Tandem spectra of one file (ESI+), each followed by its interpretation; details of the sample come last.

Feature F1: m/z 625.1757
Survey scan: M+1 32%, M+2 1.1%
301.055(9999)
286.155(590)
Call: Tentative composition C28H33O16+. This scan alone may not settle the call. (p = 0.79). Observed at 34.7 min. CE 35.

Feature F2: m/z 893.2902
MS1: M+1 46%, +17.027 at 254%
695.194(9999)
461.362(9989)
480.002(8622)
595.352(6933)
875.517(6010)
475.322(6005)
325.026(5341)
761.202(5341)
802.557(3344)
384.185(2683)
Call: Ion formula C38H53O24+; adduct and structure open. This ion alone may not settle the call. Observed at 34.7 min. CE 35.

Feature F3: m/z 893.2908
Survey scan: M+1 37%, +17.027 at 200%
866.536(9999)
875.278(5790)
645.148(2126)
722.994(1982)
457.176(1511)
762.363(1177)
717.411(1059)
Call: Mass differences fit H2O to 875.278. Ion formula C38H53O24+; adduct and structure open. This ion alone may not settle the call. Much of the strong signal is not assigned to this ion. Observed at 34.7 min. CE 35.

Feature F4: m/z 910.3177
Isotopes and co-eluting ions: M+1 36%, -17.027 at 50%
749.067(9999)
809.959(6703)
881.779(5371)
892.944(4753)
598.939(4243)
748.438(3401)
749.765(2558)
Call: Ion formula C38H56NO24+; adduct and structure open. This ion alone may not settle the call. Much of the strong signal is not assigned to this ion. Observed at 34.7 min. CE 35.

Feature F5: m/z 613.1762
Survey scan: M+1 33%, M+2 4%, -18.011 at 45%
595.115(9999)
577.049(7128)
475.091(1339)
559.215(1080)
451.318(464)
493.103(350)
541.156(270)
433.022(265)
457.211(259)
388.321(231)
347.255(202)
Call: Tentative composition C27H33O16+. This scan alone may not settle the call. Much of the strong signal is not assigned to this ion. Observed at 34.8 min. CE 35.

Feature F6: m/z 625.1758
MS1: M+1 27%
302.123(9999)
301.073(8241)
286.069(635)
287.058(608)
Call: Mass differences fit C12H20O10 to 301.073. Tentative composition C28H33O16+. This scan alone may not settle the call. Observed at 34.8 min. CE 35.

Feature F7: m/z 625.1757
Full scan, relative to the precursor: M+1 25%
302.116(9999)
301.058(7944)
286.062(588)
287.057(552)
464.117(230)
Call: Tentative composition C28H33O16+. This scan alone may not settle the call. (p = 0.88). Observed at 34.8 min. CE 35.

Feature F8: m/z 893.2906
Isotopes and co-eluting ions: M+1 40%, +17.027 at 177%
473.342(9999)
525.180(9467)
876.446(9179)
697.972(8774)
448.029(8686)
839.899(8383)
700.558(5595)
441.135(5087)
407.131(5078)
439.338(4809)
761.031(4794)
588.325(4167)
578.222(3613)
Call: Ion formula C38H53O24+; adduct and structure open. This ion alone may not settle the call. Observed at 34.8 min. CE 35.

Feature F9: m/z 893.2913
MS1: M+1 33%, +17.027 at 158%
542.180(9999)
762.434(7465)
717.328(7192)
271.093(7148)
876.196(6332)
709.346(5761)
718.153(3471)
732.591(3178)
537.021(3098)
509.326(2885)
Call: Ion formula C38H53O24+; adduct and structure open. This ion alone may not settle the call. Observed at 34.8 min. CE 35.

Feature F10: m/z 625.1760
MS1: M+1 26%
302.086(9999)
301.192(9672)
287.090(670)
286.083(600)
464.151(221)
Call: Tentative composition C28H33O16+. This scan alone may not settle the call. Observed at 34.8 min. CE 35.

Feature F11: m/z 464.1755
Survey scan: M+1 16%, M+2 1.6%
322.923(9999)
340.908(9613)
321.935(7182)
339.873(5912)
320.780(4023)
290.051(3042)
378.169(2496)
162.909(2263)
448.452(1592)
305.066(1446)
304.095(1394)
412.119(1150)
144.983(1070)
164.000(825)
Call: Ion formula C19H30NO12+; adduct and structure open. This scan alone may not settle the call. Much of the strong signal is not assigned to this ion. Observed at 34.9 min. CE 35.

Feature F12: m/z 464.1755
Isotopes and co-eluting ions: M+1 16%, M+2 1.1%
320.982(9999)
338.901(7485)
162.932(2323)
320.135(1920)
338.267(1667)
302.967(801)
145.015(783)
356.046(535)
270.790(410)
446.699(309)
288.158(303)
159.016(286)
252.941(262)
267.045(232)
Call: Ion formula C19H30NO12+; adduct and structure open. This scan alone may not settle the call. Much of the strong signal is not assigned to this ion. Observed at 34.9 min. CE 35.

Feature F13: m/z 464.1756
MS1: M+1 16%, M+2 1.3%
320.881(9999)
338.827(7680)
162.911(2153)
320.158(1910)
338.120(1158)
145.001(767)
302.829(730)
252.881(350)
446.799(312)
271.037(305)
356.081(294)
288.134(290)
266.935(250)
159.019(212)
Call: Ion formula C19H30NO12+; adduct and structure open. This scan alone may not settle the call. Much of the strong signal is not assigned to this ion. Observed at 34.9 min. CE 35.

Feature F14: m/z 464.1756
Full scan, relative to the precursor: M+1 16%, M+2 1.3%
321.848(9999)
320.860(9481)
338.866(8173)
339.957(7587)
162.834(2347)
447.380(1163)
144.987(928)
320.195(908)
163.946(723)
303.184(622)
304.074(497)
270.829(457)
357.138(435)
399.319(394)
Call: Ion formula C19H30NO12+; adduct and structure open. This scan alone may not settle the call. Much of the strong signal is not assigned to this ion. Observed at 35.0 min. CE 35.

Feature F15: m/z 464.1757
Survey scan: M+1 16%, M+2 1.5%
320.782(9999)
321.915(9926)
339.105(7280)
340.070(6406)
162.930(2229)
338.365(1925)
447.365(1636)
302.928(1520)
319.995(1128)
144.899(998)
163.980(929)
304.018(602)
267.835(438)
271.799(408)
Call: Ion formula C19H30NO12+; adduct and structure open. This scan alone may not settle the call. Much of the strong signal is not assigned to this ion. Observed at 35.0 min. CE 35.

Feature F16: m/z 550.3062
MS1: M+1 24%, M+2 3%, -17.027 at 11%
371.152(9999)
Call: Ion formula C22H48NO14+; adduct and structure open. This scan alone may not settle the call. Much of the strong signal is not assigned to this ion. Observed at 35.3 min. CE 35.

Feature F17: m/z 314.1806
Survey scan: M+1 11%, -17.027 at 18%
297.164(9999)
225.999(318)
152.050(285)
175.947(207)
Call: Tentative composition C12H28NO8+. This ion alone may not settle the call. Much of the strong signal is not assigned to this ion. Observed at 35.4 min. CE 35.

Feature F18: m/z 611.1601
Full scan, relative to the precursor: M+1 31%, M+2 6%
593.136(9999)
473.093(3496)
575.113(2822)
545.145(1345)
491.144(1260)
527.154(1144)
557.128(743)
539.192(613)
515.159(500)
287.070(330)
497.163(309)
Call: Tentative composition C27H31O16+. This scan alone may not settle the call. Much of the strong signal is not assigned to this ion. Observed at 35.5 min. CE 35.

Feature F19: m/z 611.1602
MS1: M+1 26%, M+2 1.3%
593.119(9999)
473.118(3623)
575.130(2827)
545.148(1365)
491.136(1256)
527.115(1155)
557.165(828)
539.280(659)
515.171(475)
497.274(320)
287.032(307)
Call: Tentative composition C27H31O16+. This scan alone may not settle the call. Observed at 35.5 min. CE 35.

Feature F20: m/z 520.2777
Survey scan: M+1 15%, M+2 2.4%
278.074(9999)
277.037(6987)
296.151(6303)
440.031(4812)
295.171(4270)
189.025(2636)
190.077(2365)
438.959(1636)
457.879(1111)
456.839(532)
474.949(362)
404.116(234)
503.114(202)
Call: Tentative formulas, best first: C23H43N3O8P+ 0.25. Observed at 35.6 min. CE 35.

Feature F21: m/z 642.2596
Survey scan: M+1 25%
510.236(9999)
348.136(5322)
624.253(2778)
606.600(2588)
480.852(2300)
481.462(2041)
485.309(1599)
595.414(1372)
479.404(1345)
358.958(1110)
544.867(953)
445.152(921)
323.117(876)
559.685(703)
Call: Tentative formulas, best first: C37H41NO7P+ 0.11. Observed at 35.7 min. CE 35.

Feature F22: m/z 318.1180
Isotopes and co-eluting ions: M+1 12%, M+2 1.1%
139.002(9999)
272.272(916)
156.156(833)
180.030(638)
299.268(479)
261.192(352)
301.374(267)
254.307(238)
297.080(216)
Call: Tentative formulas, best first: C13H20NO8+ 0.15. Observed at 35.7 min. CE 35.

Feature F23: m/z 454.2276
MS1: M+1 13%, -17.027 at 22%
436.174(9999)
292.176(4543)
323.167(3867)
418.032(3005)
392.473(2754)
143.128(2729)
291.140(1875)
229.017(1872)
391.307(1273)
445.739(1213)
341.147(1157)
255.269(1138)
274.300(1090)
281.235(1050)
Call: Mass differences fit C6H10O5 to 292.176. Observed at 35.7 min. CE 35.

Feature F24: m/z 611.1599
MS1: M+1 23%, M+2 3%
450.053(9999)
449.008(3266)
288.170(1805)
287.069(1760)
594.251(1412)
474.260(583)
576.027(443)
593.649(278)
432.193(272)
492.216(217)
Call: Tentative composition C27H31O16+. This scan alone may not settle the call. Much of the strong signal is not assigned to this ion. Observed at 35.8 min. CE 35.

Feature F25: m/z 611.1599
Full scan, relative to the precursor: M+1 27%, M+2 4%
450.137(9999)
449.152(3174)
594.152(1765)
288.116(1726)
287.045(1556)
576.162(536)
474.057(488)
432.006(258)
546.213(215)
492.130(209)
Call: Tentative composition C27H31O16+. This scan alone may not settle the call. (p = 0.70). Observed at 35.8 min. CE 35.

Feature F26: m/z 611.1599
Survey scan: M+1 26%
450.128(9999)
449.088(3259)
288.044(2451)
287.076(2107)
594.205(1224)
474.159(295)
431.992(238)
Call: Tentative composition C27H31O16+. This scan alone may not settle the call. Observed at 35.8 min. CE 35.

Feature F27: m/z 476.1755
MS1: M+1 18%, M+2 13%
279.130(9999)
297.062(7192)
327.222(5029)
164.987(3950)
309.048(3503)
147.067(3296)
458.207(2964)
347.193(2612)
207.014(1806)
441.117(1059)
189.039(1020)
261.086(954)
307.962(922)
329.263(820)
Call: Ion formula C20H30NO12+; adduct and structure open. This scan alone may not settle the call. Observed at 35.9 min. CE 35.

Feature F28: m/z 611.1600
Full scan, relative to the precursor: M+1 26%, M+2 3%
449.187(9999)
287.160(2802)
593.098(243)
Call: Tentative composition C27H31O16+. This scan alone may not settle the call. Much of the strong signal is not assigned to this ion. Observed at 35.9 min. CE 35.

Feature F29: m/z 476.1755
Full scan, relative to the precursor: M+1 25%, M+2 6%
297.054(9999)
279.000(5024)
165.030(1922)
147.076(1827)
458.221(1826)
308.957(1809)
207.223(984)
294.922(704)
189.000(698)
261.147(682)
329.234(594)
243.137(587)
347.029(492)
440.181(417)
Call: Ion formula C20H30NO12+; adduct and structure open. This scan alone may not settle the call. Much of the strong signal is not assigned to this ion. Observed at 35.9 min. CE 35.

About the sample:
Listed for the study as a whole: Petroselinum crispum, blank sample
Instrument: LTQ-FT (Thermo Fisher Scientific)
Sample metadata: cultivar: Paramount; treatment: greenhouse grown, 34S labeled; tissue: shoot; organism: Petroselinum crispum
Title: LC-MS analysis of parsley
Accession: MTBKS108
